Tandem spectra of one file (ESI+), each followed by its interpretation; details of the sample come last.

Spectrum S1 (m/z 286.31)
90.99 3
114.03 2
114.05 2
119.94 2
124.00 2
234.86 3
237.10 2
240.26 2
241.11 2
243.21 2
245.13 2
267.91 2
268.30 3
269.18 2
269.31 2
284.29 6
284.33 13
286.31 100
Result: Ion formula probably C18H40NO+. This scan alone may not settle the call. Retention 444 s.

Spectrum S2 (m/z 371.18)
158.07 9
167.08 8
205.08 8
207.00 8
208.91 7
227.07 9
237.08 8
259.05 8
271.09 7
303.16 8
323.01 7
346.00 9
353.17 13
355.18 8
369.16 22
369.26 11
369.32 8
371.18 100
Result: Ion formula probably C20H28NaO5+. This scan alone may not settle the call. Retention 189 s.

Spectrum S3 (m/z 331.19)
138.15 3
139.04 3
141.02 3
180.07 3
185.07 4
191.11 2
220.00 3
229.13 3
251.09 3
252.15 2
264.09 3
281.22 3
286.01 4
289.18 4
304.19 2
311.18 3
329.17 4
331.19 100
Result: Ion formula probably C20H27O4+. This scan alone may not settle the call. Retention 235 s.

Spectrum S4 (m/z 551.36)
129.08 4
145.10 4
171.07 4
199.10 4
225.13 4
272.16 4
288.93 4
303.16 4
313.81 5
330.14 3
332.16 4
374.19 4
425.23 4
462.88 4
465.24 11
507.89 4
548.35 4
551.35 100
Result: Ion formula probably C29H52NaO8+. This ion alone may not settle the call. Retention 395 s.

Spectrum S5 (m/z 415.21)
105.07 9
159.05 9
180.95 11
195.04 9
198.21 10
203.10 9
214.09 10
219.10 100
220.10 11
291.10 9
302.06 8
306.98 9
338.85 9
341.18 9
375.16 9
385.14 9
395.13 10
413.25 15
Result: Ion formula probably C22H32NaO6+. This scan alone may not settle the call. (p = 0.81). Retention 174 s.

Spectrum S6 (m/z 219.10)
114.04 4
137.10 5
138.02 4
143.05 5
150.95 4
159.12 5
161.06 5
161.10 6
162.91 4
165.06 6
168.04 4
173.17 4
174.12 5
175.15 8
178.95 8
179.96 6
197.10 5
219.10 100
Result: Ion formula probably C11H16NaO3+. This ion alone may not settle the call. Retention 175 s.

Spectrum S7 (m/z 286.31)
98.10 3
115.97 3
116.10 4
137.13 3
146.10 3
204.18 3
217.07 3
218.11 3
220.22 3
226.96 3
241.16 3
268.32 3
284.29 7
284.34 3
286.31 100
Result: Ion formula probably C18H40NO+. This scan alone may not settle the call. Retention 507 s.

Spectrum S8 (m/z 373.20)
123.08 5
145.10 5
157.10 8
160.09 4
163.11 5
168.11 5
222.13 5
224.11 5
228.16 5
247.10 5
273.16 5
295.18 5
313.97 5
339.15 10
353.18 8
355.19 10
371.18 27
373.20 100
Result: Ion formula probably C20H30NaO5+. Retention 185 s.

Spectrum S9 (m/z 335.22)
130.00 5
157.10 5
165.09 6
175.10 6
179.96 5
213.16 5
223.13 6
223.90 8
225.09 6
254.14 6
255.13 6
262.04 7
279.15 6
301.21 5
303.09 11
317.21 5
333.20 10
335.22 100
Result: Ion formula probably C20H31O4+. This scan alone may not settle the call. Retention 253 s.

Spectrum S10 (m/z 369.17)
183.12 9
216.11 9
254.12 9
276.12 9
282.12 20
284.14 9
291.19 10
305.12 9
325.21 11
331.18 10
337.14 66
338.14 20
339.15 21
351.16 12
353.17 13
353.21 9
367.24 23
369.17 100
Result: Ion formula probably C20H26NaO5+. This ion alone may not settle the call. Retention 211 s.

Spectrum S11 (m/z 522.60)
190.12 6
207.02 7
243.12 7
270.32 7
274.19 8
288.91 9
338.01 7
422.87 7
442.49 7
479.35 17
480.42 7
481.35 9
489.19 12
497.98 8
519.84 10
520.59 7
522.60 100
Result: Ion formula probably C36H76N+. This scan alone may not settle the call. Retention 511 s.

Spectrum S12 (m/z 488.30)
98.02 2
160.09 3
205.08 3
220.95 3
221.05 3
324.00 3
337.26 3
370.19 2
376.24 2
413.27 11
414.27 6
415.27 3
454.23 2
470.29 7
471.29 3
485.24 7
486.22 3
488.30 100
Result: Ion formula probably C26H43NNaO6+. This scan alone may not settle the call. (p = 0.84). Retention 186 s.

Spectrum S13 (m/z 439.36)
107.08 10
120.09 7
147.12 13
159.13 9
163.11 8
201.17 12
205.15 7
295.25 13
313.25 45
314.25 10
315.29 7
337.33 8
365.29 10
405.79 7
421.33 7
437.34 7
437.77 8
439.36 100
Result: Ion formula probably C30H47O2+. Retention 436 s.

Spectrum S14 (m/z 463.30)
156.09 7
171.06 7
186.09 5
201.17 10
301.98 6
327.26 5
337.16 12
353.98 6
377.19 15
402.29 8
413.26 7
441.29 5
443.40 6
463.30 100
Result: Ion formula probably C25H44NaO6+. This ion alone may not settle the call. Retention 397 s.

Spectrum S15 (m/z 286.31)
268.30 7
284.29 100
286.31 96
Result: Ion formula probably C18H40NO+. This scan alone may not settle the call. Retention 542 s.

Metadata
Organism: Cyanobacteria
Mass spectrometer: maXis
Preparation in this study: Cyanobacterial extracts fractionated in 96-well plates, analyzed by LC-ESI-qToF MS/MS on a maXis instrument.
Method: LC-ESI-qToF MS/MS, maXis
Data set: Cyanobacteria
